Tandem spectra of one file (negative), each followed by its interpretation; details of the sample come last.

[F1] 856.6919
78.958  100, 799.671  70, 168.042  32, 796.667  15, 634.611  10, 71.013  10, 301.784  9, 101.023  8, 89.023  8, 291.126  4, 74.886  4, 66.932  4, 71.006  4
Ion formula C49H94NO10-; adduct and structure open. A better scan would help confirm this. It comes off at 7.8 min. CE 40.

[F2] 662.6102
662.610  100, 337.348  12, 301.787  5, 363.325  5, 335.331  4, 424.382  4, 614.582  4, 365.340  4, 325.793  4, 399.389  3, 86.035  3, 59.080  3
Probably Cer 42:2;O3, C42H81NO4, as [M-H]-. It comes off at 7.8 min. CE 40.

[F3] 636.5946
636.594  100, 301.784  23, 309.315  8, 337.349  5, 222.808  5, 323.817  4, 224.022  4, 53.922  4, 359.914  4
Tentative composition C40H78NO4-. It comes off at 7.8 min. CE 40.

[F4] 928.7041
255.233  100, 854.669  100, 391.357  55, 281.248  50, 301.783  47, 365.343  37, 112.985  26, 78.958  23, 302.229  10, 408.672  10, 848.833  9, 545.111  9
A weak lead: PC 42:2, C50H96NO8P, [M+CH3COO]-. It comes off at 7.8 min. CE 40.
Peaks:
255.233: C16H31O2-
281.248: C18H33O2-
365.343: C24H45O2-
391.357: C26H47O2-

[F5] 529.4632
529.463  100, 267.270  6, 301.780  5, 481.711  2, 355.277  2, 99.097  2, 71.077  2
Tentative composition C35H61O3-. It comes off at 7.8 min. CE 40.

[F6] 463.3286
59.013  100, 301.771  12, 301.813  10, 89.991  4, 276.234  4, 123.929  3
Tentative composition C24H47O8-. A better scan would help confirm this. It comes off at 7.8 min. CE 40.

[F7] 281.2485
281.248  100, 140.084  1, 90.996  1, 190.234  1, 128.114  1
Tentative composition C18H33O2-. A better scan would help confirm this. It comes off at 7.8 min. CE 40.

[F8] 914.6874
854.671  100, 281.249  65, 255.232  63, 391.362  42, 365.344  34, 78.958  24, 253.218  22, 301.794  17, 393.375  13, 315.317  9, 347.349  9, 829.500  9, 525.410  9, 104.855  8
Ion formula C51H97NO10P-; adduct and structure open. It comes off at 7.8 min. CE 40.

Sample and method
Species: Homo sapiens
MS platform: Thermo Q Exactive HF hybrid Orbitrap
Preparation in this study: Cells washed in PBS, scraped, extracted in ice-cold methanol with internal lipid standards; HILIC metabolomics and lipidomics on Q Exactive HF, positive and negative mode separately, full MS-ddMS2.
Sample metadata: strain: A549; treatment: mock infection (DMEM only); material: A549 cells; time: 4 days
Project: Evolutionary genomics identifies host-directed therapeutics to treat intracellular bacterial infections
